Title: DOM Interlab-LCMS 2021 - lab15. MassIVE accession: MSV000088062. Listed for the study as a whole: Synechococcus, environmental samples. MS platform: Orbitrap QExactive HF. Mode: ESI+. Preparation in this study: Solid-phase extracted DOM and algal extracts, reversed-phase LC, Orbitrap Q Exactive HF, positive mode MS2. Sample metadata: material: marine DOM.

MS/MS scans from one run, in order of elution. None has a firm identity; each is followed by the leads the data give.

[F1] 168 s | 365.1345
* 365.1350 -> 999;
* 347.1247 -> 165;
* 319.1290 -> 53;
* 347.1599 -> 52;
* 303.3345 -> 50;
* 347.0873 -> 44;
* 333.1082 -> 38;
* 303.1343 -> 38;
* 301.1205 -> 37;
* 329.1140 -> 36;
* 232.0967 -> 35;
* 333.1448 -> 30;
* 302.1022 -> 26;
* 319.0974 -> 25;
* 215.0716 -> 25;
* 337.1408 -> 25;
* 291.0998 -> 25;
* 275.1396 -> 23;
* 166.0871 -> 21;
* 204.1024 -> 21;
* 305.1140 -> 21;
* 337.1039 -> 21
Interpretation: Ion formula probably C17H21N2O7+.
Peaks:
365.1350: C17H21N2O7+ (precursor)
347.1247: C17H19N2O6+
337.1408: C16H21N2O6+
337.1039: C15H17N2O7+
333.1082: C16H17N2O6+
329.1140: C17H17N2O5+
319.1290: C16H19N2O5+
305.1140: C15H17N2O5+
303.1343: C16H19N2O4+
302.1022: C16H16NO5+
301.1205: C16H17N2O4+
291.0998: C14H15N2O5+
275.1396: C15H19N2O3+
232.0967: C13H14NO3+
215.0716: C13H11O3+
204.1024: C12H14NO2+
166.0871: C9H12NO2+

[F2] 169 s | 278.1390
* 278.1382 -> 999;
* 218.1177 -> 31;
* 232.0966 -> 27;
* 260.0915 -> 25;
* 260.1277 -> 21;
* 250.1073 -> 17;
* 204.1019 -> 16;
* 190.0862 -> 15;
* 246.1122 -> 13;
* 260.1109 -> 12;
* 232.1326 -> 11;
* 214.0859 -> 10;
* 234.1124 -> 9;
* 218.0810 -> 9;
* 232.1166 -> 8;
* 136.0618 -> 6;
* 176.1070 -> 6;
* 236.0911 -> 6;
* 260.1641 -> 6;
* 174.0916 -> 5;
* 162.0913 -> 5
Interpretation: Ion formula probably C15H20NO4+. The call may need more than this one scan.

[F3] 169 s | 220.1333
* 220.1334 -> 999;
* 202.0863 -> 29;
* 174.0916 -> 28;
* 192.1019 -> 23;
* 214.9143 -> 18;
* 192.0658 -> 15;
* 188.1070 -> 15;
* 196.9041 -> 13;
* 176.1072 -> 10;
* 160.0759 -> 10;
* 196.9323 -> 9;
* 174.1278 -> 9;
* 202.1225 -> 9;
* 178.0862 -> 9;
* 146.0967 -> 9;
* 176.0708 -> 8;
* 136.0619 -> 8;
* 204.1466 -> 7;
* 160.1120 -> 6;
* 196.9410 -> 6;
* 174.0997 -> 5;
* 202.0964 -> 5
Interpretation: The ion is C13H18NO2+.
Peaks:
220.1334: C13H18NO2+ (precursor)
202.1225: C13H16NO+
192.1019: C11H14NO2+
188.1070: C12H14NO+
178.0862: C10H12NO2+
176.1072: C11H14NO+
176.0708: C10H10NO2+
174.1278: C12H16N+
174.0916: C11H12NO+
160.1120: C11H14N+
160.0759: C10H10NO+
146.0967: C10H12N+

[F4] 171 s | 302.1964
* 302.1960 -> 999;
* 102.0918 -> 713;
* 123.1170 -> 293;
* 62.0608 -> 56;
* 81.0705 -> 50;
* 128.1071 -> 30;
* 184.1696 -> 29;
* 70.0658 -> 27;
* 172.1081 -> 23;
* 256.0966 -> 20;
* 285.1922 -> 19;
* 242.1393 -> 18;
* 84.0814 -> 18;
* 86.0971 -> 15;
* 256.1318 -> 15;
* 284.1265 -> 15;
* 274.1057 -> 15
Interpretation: Tentatively CC1(C)CC(OC(=O)CCC(=O)O)CC(C)(C)N1CCO (C15H27NO5, [M+H]+).
Candidates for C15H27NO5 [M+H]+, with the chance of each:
CC1(C)CC(OC(=O)CCC(=O)O)CC(C)(C)N1CCO, p=0.63
CC1(C)CC(O)CC(C)(C)N1CCOC(=O)CCC(=O)O, p=0.05
CCON1C(C)(C)CC(OC(=O)CCC(=O)O)CC1(C)C, p=0.04
CC(O)N1C(C)(C)CC(OC(=O)CCC(=O)O)CC1(C)C, p=0.03
something else, p=0.25
Peaks:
302.1960: C15H28NO5+ (precursor)
184.1696: C11H22NO+
128.1071: C7H14NO+
123.1170: C9H15+
102.0918: C5H12NO+
81.0705: C6H9+
62.0608: C2H8NO+

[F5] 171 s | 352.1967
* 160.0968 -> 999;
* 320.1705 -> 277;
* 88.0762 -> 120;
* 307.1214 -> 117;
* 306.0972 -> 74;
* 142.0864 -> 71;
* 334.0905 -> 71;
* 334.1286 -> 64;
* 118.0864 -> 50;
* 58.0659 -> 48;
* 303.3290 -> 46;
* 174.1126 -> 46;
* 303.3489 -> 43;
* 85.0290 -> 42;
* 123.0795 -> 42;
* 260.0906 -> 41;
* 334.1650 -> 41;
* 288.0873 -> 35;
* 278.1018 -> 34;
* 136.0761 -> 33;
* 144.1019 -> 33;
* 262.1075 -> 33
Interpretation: Ion formula probably C15H30NO8+.
Peaks:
320.1705: C14H26NO7+
174.1126: C8H16NO3+
160.0968: C7H14NO3+
142.0864: C7H12NO2+
118.0864: C5H12NO2+
88.0762: C4H10NO+
85.0290: C4H5O2+
58.0659: C3H8N+

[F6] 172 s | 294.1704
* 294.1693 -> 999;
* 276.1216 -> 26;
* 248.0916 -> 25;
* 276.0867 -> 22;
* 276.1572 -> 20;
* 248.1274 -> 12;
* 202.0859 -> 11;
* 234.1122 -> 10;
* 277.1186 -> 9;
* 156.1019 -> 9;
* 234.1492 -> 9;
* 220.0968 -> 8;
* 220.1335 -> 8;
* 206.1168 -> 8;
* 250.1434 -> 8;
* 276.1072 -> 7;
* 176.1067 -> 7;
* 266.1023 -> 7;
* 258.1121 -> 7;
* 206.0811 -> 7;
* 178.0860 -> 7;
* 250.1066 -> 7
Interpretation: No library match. No formula scored well. Neutral losses: C2H4O2 to 234.1492.

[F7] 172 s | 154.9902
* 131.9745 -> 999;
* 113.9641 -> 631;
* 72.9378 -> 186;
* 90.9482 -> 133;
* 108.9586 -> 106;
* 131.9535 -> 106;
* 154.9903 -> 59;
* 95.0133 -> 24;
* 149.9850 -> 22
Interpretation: Reads as inorganic or metal-containing ion.

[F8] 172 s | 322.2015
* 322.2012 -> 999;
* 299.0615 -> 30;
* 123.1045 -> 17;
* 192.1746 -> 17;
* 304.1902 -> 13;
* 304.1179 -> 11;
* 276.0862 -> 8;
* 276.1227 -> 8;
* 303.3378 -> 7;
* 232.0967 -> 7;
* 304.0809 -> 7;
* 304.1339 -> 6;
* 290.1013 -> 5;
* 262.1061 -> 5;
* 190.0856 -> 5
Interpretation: Ion formula probably C18H28NO4+. The call may need more than this one scan.

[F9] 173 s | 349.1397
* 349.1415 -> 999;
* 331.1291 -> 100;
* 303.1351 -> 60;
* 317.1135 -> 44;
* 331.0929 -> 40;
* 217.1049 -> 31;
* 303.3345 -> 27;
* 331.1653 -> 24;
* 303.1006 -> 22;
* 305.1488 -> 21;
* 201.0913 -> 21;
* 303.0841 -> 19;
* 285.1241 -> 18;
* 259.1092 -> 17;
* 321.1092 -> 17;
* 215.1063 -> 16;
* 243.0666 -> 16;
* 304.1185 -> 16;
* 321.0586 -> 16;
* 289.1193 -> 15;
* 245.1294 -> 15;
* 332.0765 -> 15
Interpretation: Ion formula probably C17H21N2O6+.
Peaks:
349.1415: C17H21N2O6+ (precursor)
331.1291: C17H19N2O5+
321.1092: C15H17N2O6+
317.1135: C16H17N2O5+
304.1185: C16H18NO5+
303.1351: C16H19N2O4+
289.1193: C15H17N2O4+
285.1241: C16H17N2O3+
259.1092: C14H15N2O3+
245.1294: C14H17N2O2+
243.0666: C14H11O4+
201.0913: C13H13O2+

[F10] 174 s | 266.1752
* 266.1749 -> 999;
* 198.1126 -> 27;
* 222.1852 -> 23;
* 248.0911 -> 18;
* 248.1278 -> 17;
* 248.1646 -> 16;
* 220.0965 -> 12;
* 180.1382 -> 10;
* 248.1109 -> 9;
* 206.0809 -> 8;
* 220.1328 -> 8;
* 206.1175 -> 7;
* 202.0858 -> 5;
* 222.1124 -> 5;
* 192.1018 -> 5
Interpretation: Ion formula probably C15H24NO3+.
Peaks:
266.1749: C15H24NO3+ (precursor)
248.1646: C15H22NO2+
222.1852: C14H24NO+
222.1124: C12H16NO3+
206.1175: C12H16NO2+
198.1126: C10H16NO3+
192.1018: C11H14NO2+
180.1382: C11H18NO+

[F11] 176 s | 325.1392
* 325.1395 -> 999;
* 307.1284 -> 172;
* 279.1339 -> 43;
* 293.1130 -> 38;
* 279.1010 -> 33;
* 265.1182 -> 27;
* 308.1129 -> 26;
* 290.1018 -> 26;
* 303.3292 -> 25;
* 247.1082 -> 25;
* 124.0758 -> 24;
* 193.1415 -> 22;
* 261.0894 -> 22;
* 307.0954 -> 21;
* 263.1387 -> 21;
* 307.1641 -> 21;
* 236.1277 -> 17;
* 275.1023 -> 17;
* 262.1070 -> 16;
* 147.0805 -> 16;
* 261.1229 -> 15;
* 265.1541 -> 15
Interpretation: The ion is C15H21N2O6+. A better scan would help confirm this.

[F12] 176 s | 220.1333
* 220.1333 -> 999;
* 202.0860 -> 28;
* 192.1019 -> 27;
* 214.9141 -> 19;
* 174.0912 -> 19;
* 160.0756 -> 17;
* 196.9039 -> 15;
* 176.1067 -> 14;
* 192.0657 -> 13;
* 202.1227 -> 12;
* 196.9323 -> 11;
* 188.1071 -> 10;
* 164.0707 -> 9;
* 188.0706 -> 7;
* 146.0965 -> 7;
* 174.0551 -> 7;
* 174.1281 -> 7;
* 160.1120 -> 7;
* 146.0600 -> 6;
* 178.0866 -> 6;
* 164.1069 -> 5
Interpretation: The ion is C13H18NO2+.
Peaks:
220.1333: C13H18NO2+ (precursor)
202.1227: C13H16NO+
192.1019: C11H14NO2+
188.1071: C12H14NO+
178.0866: C10H12NO2+
176.1067: C11H14NO+
174.1281: C12H16N+
174.0912: C11H12NO+
164.1069: C10H14NO+
164.0707: C9H10NO2+
160.1120: C11H14N+
160.0756: C10H10NO+
146.0965: C10H12N+
146.0600: C9H8NO+

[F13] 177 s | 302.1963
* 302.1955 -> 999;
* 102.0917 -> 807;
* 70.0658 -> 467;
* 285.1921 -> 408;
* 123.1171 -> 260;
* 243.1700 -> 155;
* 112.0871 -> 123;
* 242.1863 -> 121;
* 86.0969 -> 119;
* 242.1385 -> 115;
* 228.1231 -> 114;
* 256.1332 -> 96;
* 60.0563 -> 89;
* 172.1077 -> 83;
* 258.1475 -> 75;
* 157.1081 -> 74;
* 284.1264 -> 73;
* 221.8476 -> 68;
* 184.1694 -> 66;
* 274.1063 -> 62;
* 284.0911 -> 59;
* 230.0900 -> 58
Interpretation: C15H28NO5+; most likely C15H27NO5 as [M+H]+. No structure assigned.
Candidates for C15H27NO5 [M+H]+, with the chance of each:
CCON1C(C)(C)CC(OC(=O)CCC(=O)O)CC1(C)C, p=0.29
CC1(C)CC(OC(=O)CCC(=O)O)CC(C)(C)N1CCO, p=0.18
COCCN1C(C)CC(OC(=O)CCC(=O)O)CC1(C)C, p=0.07
CC(C=O)CCN(C(=O)OC(C)(C)C)C(=O)OC(C)(C)C, p=0.04
something else, p=0.42
Peaks:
302.1955: C15H28NO5+ (precursor)
242.1385: C12H20NO4+
228.1231: C11H18NO4+
184.1694: C11H22NO+
123.1171: C9H15+
102.0917: C5H12NO+
86.0969: C5H12N+
70.0658: C4H8N+

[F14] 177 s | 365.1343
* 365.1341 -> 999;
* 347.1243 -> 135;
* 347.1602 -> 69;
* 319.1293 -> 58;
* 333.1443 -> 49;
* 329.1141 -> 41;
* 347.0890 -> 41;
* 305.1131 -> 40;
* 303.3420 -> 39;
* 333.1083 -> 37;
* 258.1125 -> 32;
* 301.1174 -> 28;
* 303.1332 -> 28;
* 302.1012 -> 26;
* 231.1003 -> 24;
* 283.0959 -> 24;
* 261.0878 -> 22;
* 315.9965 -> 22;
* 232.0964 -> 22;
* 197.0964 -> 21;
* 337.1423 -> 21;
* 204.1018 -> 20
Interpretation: Ion formula probably C17H21N2O7+.
Peaks:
365.1341: C17H21N2O7+ (precursor)
347.1243: C17H19N2O6+
337.1423: C16H21N2O6+
333.1083: C16H17N2O6+
329.1141: C17H17N2O5+
319.1293: C16H19N2O5+
305.1131: C15H17N2O5+
301.1174: C13H19NO7+•
261.0878: C13H13N2O4+
258.1125: C15H16NO3+
204.1018: C12H14NO2+
197.0964: C14H13O+

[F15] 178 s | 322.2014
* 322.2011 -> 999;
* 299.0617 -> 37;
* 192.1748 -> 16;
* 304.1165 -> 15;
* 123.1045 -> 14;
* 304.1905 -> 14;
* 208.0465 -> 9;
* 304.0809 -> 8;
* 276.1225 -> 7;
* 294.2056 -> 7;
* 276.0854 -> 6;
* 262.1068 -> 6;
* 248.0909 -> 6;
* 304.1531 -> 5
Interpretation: Ion formula probably C18H28NO4+. The call may need more than this one scan.

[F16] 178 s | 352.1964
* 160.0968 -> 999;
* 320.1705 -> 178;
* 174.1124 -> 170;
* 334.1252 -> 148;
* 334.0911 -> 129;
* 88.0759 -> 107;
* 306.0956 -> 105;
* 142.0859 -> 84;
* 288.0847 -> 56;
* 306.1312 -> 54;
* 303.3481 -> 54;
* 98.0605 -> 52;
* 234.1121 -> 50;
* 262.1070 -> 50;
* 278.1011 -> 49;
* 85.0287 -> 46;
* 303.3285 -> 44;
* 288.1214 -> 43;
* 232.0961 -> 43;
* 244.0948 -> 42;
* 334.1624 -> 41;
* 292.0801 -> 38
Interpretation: C15H30NO8+; most likely C15H29NO8 as [M+H]+. No structure assigned.
Candidates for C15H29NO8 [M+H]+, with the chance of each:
COC1OC(CO)C(OC2OC(CO)C(C)C(O)C2N)C(O)C1C, p=0.11
something else, p=0.89
Peaks:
320.1705: C14H26NO7+
174.1124: C8H16NO3+
160.0968: C7H14NO3+
142.0859: C7H12NO2+
98.0605: C5H8NO+
88.0759: C4H10NO+
85.0287: C4H5O2+

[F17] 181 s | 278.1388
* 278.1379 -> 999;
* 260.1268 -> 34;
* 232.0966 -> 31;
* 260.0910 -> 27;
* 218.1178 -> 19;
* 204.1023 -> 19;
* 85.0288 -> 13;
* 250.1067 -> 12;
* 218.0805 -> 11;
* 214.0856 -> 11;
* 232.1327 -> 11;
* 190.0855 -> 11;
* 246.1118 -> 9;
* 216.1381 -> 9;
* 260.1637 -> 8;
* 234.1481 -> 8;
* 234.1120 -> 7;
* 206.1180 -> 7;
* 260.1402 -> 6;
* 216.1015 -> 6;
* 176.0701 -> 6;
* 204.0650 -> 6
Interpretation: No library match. No formula scored well. Neutral losses: C2H6O to 232.0966, C2H4O2 to 218.1178. Small ions: 85.0288 C4H5O2+.

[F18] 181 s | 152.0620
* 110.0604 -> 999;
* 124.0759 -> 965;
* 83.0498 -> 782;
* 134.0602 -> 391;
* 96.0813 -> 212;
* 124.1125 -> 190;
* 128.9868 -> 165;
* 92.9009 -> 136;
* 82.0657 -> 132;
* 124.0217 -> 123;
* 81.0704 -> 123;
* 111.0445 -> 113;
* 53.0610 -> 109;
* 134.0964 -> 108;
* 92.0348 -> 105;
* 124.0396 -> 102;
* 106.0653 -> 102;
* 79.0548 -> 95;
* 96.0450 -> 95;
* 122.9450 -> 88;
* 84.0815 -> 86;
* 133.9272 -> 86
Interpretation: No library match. No formula scored well.

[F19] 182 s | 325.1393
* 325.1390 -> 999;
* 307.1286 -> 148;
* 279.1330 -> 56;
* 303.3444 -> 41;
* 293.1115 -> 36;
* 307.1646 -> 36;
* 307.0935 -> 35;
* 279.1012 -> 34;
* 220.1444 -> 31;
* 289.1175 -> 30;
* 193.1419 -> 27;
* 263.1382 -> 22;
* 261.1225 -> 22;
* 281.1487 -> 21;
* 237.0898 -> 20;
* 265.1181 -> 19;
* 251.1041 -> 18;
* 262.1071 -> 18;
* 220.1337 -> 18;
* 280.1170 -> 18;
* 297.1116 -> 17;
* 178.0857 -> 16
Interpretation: Ion formula probably C15H21N2O6+.

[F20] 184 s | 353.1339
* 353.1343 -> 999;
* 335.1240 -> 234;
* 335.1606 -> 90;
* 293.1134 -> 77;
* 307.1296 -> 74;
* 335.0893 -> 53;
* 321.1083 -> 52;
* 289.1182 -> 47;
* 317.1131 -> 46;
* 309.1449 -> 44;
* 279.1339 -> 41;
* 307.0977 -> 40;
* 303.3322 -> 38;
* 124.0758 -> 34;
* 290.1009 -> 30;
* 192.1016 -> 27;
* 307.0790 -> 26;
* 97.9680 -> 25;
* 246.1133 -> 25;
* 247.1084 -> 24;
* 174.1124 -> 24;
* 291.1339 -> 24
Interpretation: Ion formula probably C16H21N2O7+. A better scan would help confirm this.
Peaks:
353.1343: C16H21N2O7+ (precursor)
335.1240: C16H19N2O6+
321.1083: C15H17N2O6+
317.1131: C16H17N2O5+
309.1449: C15H21N2O5+
307.1296: C15H19N2O5+
293.1134: C14H17N2O5+
291.1339: C15H19N2O4+
289.1182: C15H17N2O4+
279.1339: C14H19N2O4+
247.1084: C13H15N2O3+
246.1133: C14H16NO3+
174.1124: C8H16NO3+
124.0758: C7H10NO+

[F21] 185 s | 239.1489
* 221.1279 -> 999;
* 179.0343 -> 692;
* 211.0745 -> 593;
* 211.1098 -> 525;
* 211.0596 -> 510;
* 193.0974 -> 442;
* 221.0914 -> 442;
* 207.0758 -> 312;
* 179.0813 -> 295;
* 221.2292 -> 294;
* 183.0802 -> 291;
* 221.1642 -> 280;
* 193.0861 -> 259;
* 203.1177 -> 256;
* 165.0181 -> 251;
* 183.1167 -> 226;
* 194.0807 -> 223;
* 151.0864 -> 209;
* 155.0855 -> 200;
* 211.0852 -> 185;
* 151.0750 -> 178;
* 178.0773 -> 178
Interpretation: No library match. No formula scored well.

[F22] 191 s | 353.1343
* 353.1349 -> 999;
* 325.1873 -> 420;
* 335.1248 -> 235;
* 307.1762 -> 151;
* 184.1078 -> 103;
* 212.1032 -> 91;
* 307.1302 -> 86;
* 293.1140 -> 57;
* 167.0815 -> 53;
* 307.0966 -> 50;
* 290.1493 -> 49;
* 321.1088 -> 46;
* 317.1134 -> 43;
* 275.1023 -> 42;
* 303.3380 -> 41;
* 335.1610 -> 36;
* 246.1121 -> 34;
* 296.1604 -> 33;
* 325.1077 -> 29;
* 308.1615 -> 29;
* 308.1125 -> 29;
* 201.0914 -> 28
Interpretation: Ion formula probably C16H21N2O7+. A better scan would help confirm this.
